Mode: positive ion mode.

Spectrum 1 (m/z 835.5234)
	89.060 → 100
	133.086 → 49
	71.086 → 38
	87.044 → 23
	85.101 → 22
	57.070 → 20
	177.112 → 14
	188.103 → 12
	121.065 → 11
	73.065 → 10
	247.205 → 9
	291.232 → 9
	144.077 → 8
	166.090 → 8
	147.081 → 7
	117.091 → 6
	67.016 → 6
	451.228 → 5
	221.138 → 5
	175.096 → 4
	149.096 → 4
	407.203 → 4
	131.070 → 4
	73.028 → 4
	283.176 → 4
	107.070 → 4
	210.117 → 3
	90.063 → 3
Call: Fragments with one fitting formula: 144.077 C5H10N3O2+, 133.086 C6H13O3+, 121.065 C8H9O+, 117.091 C6H13O2+, 89.060 C4H9O2+, 87.044 C4H7O2+, 85.101 C6H13+, 73.065 C4H9O+, 71.086 C5H11+, 57.070 C4H9+. Commonly read as 133.086 (polyethylene glycol unit), 89.060 (polyethylene glycol unit), though other structures fit. tR 6.6 min.

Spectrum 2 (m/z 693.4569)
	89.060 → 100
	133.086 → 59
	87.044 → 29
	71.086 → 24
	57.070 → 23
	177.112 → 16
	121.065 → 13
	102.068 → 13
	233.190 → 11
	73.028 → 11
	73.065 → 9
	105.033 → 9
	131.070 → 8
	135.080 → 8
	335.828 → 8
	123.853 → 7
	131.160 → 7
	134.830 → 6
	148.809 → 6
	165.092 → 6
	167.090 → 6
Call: Formula candidates: C39H65O10+ 0.76. The first would be C39H64O10 as [M+H]+. Assuming C39H65O10+: assigned ions: 233.190 C16H25O+, 135.080 C9H11O+, 131.070 C6H11O3+, 121.065 C8H9O+, 105.033 C7H5O+, 87.044 C4H7O2+, 73.065 C4H9O+, 73.028 C3H5O2+, 71.086 C5H11+, 57.070 C4H9+. tR 6.4 min.

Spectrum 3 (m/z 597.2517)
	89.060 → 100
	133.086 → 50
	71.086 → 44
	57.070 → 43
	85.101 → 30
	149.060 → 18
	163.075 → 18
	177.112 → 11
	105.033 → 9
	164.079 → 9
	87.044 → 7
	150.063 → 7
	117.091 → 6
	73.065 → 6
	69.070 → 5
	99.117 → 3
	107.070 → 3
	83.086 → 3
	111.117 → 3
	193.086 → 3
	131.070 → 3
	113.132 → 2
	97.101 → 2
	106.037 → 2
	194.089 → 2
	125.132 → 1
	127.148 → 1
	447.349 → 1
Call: Likely formula C32H34O10 ([M+NH4]+, ion C32H38NO10+). What was isolated is the M+1 isotope of that ion. Confidence 0.80. tR 7.1 min.

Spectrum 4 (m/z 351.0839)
	149.060 → 100 "C9H9O2+"
	351.085 → 7 "C18H16NaO6+ (precursor)"
	105.033 → 7 "C7H5O+"
	95.085 → 3
	121.101 → 3
	164.995 → 3
	107.085 → 3
	81.070 → 2
	133.101 → 2
	111.080 → 2
	119.085 → 2
	93.070 → 2
	151.111 → 2
	159.117 → 2
	99.080 → 2
	99.044 → 2
	109.101 → 2
	71.086 → 2
	333.203 → 1
	97.065 → 1
	163.112 → 1
	109.065 → 1
	141.091 → 1
	105.070 → 1
	123.080 → 1
	161.132 → 1
	333.241 → 1
	83.085 → 1
Call: Ion formula probably C18H16NaO6+. Confidence 0.57. tR 5.9 min.

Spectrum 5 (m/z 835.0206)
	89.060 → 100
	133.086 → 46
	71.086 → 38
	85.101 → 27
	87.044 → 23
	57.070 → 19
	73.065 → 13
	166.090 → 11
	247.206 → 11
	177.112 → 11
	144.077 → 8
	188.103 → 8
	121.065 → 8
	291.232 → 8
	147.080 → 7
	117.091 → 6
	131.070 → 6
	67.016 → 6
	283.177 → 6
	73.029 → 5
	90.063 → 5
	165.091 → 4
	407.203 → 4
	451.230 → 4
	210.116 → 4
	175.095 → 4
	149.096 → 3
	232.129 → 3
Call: Fragments with one fitting formula: 144.077 C5H10N3O2+, 133.086 C6H13O3+, 131.070 C6H11O3+, 121.065 C8H9O+, 117.091 C6H13O2+, 89.060 C4H9O2+, 87.044 C4H7O2+, 85.101 C6H13+, 73.065 C4H9O+, 71.086 C5H11+, 57.070 C4H9+. Commonly read as 133.086 (polyethylene glycol unit), 89.060 (polyethylene glycol unit), though other structures fit. tR 6.6 min.

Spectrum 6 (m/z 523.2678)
	262.995 → 100 "C8H8O8P+"
	180.990 → 66 "C4H6O6P+"
	235.000 → 56 "C7H8O7P+"
	244.985 → 22 "C8H6O7P+"
	152.995 → 16 "C3H6O5P+"
	162.979 → 15 "C4H4O5P+"
	219.005 → 14 "C7H8O6P+"
	319.058 → 13
	216.989 → 9 "C7H6O6P+"
	145.005 → 9 "C5H6O3P+"
	188.994 → 8 "C6H6O5P+"
	237.052 → 8 "C8H14O6P+"
	375.120 → 6
	191.010 → 6 "C6H8O5P+"
	207.006 → 6 "C6H8O6P+"
	55.018 → 5 "C3H3O+"
	449.193 → 5 "C20H34O9P+ (loss of C4H10O)"
	393.130 → 5 "C16H26O9P+ (loss of C8H18O)"
	57.070 → 5 "C4H9+"
	101.023 → 4
	199.000 → 3
	134.984 → 3
	293.116 → 3
	337.067 → 3
	291.062 → 2
	83.086 → 2
	109.028 → 2
	125.096 → 2
Call: Ion formula probably C24H44O10P+. Confidence 0.57. tR 5.8 min.
Chance of each structure for C24H43O10P [M+H]+: 22% CCCCOC(=O)CC(C(=O)OCCCC)P(=O)(O)C(CC(=O)OCCCC)C(=O)OCCCC (in silico) | 78% not listed

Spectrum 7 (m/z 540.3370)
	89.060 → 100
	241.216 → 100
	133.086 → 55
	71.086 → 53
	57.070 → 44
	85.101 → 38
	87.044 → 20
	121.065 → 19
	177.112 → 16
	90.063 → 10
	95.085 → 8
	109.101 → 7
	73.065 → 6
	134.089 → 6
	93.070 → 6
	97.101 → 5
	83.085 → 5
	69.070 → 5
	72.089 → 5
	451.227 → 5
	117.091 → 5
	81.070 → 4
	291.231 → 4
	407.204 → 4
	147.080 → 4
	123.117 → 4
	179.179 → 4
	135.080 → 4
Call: Formula candidates: C25H50NO11+ 0.83. The first would be C25H46O11 as [M+NH4]+. Assuming C25H50NO11+: fragment formulas: 291.231 C19H31O2+, 241.216 C15H29O2+, 177.112 C8H17O4+, 147.080 C10H11O+, 133.086 C6H13O3+, 123.117 C9H15+, 121.065 C8H9O+, 117.091 C6H13O2+, 109.101 C8H13+, 97.101 C7H13+, 95.085 C7H11+, 93.070 C7H9+, 89.060 C4H9O2+, 87.044 C4H7O2+, 85.101 C6H13+, 83.085 C6H11+, 81.070 C6H9+, 73.065 C4H9O+, 71.086 C5H11+, 69.070 C5H9+, 57.070 C4H9+. tR 6.7 min.

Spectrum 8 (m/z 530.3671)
	89.060 → 100
	73.029 → 85 "C3H5O2+"
	133.086 → 59
	121.064 → 55 "C8H9O+"
	165.091 → 46 "C10H13O2+"
	71.086 → 42 "C5H11+"
	359.207 → 36 "C18H31O7+ (loss of C10H21NO)"
	57.070 → 27 "C4H9+"
	291.232 → 27 "C19H31O2+"
	85.101 → 25 "C6H13+"
	485.349 → 20
	177.112 → 20
	95.086 → 12 "C7H11+"
	177.210 → 12
	209.117 → 11 "C12H17O3+"
	149.059 → 11 "C9H9O2+"
	277.213 → 10
	247.206 → 10 "C17H27O+"
	301.286 → 10
	149.817 → 9
	123.004 → 9
	200.788 → 9
	259.936 → 9
	108.936 → 9
	91.879 → 9
	63.917 → 8
	51.941 → 8
Call: Tentatively CCCCCCCCc1ccc(OCCOCCOCCOCCOCCOCCOCC=O)cc1 or a related isomer (C28H48O8, [M+NH4]+). Confidence 0.50. tR 7.5 min.

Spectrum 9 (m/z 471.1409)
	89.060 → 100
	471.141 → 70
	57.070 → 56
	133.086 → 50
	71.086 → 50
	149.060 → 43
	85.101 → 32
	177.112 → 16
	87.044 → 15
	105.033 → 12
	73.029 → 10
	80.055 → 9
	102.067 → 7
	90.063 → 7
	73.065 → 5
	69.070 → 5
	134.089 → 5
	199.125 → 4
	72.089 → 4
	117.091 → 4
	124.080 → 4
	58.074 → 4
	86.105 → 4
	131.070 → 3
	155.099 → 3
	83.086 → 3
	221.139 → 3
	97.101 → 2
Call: Fragments with one fitting formula: 133.086 C6H13O3+, 89.060 C4H9O2+, 87.044 C4H7O2+, 85.101 C6H13+, 73.065 C4H9O+, 73.029 C3H5O2+, 71.086 C5H11+, 57.070 C4H9+. Commonly read as 133.086 (polyethylene glycol unit), 89.060 (polyethylene glycol unit), though other structures fit. Formula candidates: C26H24NaO7+ 0.42; C21H28O10P+ 0.29; C23H28KO8+ 0.08. tR 6.8 min.

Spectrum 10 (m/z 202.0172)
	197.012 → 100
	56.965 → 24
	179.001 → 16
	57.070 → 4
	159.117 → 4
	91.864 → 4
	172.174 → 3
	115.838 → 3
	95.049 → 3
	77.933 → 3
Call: Reads as calcium adduct ion (CaC9H8NO2+). Confidence 0.55. tR 6.4 min.

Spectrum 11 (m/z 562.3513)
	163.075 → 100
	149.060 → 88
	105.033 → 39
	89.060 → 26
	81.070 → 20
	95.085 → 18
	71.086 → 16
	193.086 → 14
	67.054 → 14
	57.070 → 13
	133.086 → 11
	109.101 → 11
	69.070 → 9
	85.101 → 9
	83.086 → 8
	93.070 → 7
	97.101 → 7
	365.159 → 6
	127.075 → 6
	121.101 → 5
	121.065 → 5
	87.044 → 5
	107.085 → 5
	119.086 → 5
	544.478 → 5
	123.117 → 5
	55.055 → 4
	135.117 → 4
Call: Fragments with one fitting formula: 133.086 C6H13O3+, 127.075 C7H11O2+, 121.101 C9H13+, 121.065 C8H9O+, 109.101 C8H13+, 107.085 C8H11+, 97.101 C7H13+, 95.085 C7H11+, 93.070 C7H9+, 89.060 C4H9O2+, 87.044 C4H7O2+, 85.101 C6H13+, 83.086 C6H11+, 81.070 C6H9+, 71.086 C5H11+, 69.070 C5H9+, 67.054 C5H7+, 57.070 C4H9+. Commonly read as 89.060 (polyethylene glycol unit), though other structures fit. tR 6.7 min.

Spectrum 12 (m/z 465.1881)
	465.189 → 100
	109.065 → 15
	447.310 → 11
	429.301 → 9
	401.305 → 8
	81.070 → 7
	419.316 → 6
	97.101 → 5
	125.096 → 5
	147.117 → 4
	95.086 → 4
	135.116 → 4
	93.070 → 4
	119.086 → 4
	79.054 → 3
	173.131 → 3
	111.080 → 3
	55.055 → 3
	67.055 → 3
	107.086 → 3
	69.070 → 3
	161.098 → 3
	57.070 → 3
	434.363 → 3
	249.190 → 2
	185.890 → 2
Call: Fragments with one fitting formula: 147.117 C11H15+, 135.116 C10H15+, 125.096 C8H13O+, 111.080 C7H11O+, 109.065 C7H9O+, 107.086 C8H11+, 97.101 C7H13+, 95.086 C7H11+, 93.070 C7H9+, 81.070 C6H9+, 79.054 C6H7+, 69.070 C5H9+, 67.055 C5H7+, 57.070 C4H9+, 55.055 C4H7+. tR 6.2 min.

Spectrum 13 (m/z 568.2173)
	149.060 → 100 "C9H9O2+"
	193.086 → 19 "C11H13O3+"
	105.034 → 15 "C7H5O+"
Call: Likely formula C30H30O10 ([M+NH4]+, ion C30H34NO10+). Confidence 0.99. tR 6.5 min.
Chance of each structure for C30H30O10 [M+NH4]+: 19% O=C(OCCOCCOC(=O)c1ccccc1C(=O)OCCOCCOC(=O)c1ccccc1)c1ccccc1 (in silico) | 81% not listed

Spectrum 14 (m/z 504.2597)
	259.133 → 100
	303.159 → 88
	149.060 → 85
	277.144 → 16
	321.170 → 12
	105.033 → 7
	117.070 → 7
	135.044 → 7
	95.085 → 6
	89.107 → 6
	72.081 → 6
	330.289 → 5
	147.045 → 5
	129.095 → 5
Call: Fragments with one fitting formula: 117.070 C9H9+, 95.085 C7H11+, 89.107 C4H13N2+, 72.081 C4H10N+. Formula candidates: C28H34N5O4+ 0.08. tR 5.6 min.

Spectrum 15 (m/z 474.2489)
	149.060 → 100 "C9H9O2+"
	291.159 → 88 "C17H23O4+ (loss of C9H13NO3)"
	105.034 → 82 "C7H5O+"
	265.144 → 68 "C15H21O4+"
	247.133 → 42 "C15H19O3+"
	225.039 → 20 "C10H9O6+"
	183.117 → 19 "C14H15+"
	89.060 → 15
	167.034 → 14 "C8H7O4+"
	207.029 → 14 "C10H7O5+"
	145.065 → 14 "C10H9O+"
	129.070 → 14 "C10H9+"
	91.054 → 13 "C7H7+"
	69.070 → 13 "C5H9+"
	93.070 → 11 "C7H9+"
	163.076 → 11 "C10H11O2+"
	141.070 → 11 "C11H9+"
	57.070 → 10 "C4H9+"
	201.127 → 10 "C14H17O+"
	71.086 → 9 "C5H11+"
	67.054 → 8 "C5H7+"
	107.085 → 8 "C8H11+"
	281.102 → 8 "C14H17O6+ (loss of C12H19NO)"
	167.085 → 7 "C13H11+"
	109.101 → 7 "C8H13+"
	211.113 → 7
	229.123 → 7 "C15H17O2+"
	131.085 → 7 "C10H11+"
Call: Likely formula C26H32O7 ([M+NH4]+, ion C26H36NO7+). Confidence 0.88. tR 6.4 min.

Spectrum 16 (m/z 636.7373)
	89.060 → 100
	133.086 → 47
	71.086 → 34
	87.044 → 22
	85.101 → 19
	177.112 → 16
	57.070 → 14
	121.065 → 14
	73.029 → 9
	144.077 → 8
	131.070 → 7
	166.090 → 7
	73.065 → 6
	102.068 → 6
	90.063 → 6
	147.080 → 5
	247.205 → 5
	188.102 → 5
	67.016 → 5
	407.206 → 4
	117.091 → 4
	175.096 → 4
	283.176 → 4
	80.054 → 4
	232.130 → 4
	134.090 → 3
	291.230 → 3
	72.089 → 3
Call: Fragments with one fitting formula: 144.077 C5H10N3O2+, 133.086 C6H13O3+, 131.070 C6H11O3+, 121.065 C8H9O+, 89.060 C4H9O2+, 87.044 C4H7O2+, 85.101 C6H13+, 73.065 C4H9O+, 73.029 C3H5O2+, 71.086 C5H11+, 57.070 C4H9+. Commonly read as 133.086 (polyethylene glycol unit), 89.060 (polyethylene glycol unit), though other structures fit. tR 6.5 min.

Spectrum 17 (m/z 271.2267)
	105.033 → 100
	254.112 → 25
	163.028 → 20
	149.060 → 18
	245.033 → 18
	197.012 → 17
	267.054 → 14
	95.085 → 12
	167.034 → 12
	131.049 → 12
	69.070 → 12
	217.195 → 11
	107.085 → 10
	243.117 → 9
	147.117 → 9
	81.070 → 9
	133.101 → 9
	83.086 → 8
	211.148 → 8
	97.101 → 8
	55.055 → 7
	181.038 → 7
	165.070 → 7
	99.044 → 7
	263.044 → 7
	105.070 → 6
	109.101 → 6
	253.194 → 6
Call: Ion formula probably C16H31O3+. Another ion of the same compound would help confirm this. tR 6.0 min.

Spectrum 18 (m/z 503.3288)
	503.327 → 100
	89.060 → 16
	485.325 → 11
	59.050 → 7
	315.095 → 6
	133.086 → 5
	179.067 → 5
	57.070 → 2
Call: Ion formula probably C30H48O4P+. The call may need more than this one scan. tR 7.4 min.

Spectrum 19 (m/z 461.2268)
	461.226 → 100 "C20H39NaO8P+ (precursor)"
	315.096 → 20 "C12H21NaO6P+ (loss of C8H18O2)"
	179.068 → 18 "C8H12NaO3+"
	259.034 → 15 "C8H13NaO6P+"
	149.060 → 12 "C9H9O2+"
	175.013 → 10 "C4H9NaO4P+"
	359.158 → 9
	127.111 → 7 "C8H15O+"
	387.152 → 7
	405.163 → 7
	389.169 → 6 "C16H31NaO7P+ (loss of C4H8O)"
	105.033 → 5 "C7H5O+"
	99.044 → 5 "C5H7O2+"
	109.101 → 5 "C8H13+"
	177.028 → 5 "C4H11NaO4P+"
	81.070 → 4 "C6H9+"
	71.049 → 4 "C4H7O+"
	443.353 → 4
	107.085 → 4 "C8H11+"
	333.107 → 3 "C12H23NaO7P+ (loss of C8H16O)"
	125.096 → 3 "C8H13O+"
	135.117 → 3 "C10H15+"
	69.070 → 3 "C5H9+"
	119.086 → 3 "C9H11+"
	121.101 → 3 "C9H13+"
	123.080 → 3 "C8H11O+"
	125.059 → 3 "C7H9O2+"
	165.091 → 3 "C10H13O2+"
Call: Likely formula C20H39O8P ([M+Na]+, ion C20H39NaO8P+). Another ion of the same compound would help confirm this. Confidence 0.74. tR 6.1 min.

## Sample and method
Acquired on: Q Exactive
Method: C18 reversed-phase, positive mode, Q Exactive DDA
Run type: blank
Title: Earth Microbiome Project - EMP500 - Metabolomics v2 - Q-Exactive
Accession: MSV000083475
